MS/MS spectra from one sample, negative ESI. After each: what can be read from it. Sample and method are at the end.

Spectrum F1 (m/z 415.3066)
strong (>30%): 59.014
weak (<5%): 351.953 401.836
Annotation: Ion C23H43O6-, likely [M-H]- of C23H44O6; structure open. Energy setting: 27.5.
Assigned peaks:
- 59.014 C2H3O2-

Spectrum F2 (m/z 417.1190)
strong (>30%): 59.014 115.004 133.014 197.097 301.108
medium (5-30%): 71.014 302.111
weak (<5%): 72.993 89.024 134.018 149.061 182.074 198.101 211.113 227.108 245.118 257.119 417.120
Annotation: Tentative composition C21H21O9-. Energy setting: 27.5.
Assigned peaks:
- 417.120 C21H21O9- (precursor)
- 197.097 C14H13O-
- 133.014 C4H5O5-
- 115.004 C4H3O4-
- 71.014 C3H3O2-
- 59.014 C2H3O2-

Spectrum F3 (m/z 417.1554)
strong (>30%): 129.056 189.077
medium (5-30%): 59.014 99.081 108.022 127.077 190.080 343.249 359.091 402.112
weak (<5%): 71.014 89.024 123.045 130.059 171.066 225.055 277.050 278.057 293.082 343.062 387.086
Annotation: Ion C22H25O8-, likely [M-H]- of C22H26O8; structure open. Energy setting: 27.5.
Assigned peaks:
- 189.077 C8H13O5-
- 129.056 C6H9O3-
- 127.077 C7H11O2-
- 123.045 C7H7O2-
- 99.081 C6H11O-
- 59.014 C2H3O2-

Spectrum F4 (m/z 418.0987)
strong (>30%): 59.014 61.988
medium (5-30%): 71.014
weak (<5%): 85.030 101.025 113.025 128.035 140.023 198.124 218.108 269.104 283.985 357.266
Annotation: Low-mass fragments fit 71.014 C3H3O2-, 59.014 C2H3O2-. Energy setting: 27.5.

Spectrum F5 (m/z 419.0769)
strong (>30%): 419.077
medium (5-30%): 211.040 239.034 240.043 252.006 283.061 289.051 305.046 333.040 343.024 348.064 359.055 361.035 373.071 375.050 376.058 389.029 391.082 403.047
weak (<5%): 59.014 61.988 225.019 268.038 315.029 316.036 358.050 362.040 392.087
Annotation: Precursor loses CO to 391.082. Low-mass fragments fit 59.014 C2H3O2-. Energy setting: 27.5.

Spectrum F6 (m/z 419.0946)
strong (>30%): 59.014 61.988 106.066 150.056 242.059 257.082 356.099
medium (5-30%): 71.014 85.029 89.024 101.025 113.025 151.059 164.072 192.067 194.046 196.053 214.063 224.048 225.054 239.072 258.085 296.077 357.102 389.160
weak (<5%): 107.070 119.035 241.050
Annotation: Likely metal adduct ion. Energy setting: 27.5.

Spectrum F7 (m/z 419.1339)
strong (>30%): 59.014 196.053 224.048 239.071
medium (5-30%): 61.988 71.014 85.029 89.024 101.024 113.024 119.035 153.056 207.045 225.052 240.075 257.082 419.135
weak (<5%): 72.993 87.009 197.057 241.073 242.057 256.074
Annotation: Tentative composition C21H23O9-. Energy setting: 27.5.
Assigned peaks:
- 419.135 C21H23O9- (precursor)
- 224.048 C14H8O3-•
- 196.053 C13H8O2-•
- 153.056 C8H9O3-
- 119.035 C4H7O4-
- 113.024 C5H5O3-
- 101.024 C4H5O3-
- 89.024 C3H5O3-
- 85.029 C4H5O2-
- 71.014 C3H3O2-
- 59.014 C2H3O2-

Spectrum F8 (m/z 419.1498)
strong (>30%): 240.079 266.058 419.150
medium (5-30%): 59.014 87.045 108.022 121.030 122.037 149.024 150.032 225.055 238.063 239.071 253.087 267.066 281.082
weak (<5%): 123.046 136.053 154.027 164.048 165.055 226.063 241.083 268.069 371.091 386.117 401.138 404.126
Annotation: Ion formula C25H23O6-; adduct and structure open. Energy setting: 27.5.

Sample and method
Study organism: Bletilla striata
MS platform: Q Exactive
Project: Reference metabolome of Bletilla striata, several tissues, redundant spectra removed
